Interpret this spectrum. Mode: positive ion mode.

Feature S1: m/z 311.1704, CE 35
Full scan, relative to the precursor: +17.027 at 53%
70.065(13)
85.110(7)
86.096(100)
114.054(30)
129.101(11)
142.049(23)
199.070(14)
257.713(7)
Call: Best ion formula, uncertain: C14H23N4O4+. Confidence 0.57. Retention time: 253 s.
Assigned peaks: 70.065 C4H8N+; 86.096 C5H12N+; 114.054 C5H8NO2+; 129.101 C6H13N2O+; 142.049 C6H8NO3+; 199.070 C8H11N2O4+

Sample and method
Organism: Homo sapiens
Mass spectrometer: Obitrap ID-X Tribrid
Run details: time: 834 days post-mortem; decomposition stage: Skeletonised; material: tibial bone; clinical group: deceased body donor; method: HILIC, positive ESI, metabolomics
Project: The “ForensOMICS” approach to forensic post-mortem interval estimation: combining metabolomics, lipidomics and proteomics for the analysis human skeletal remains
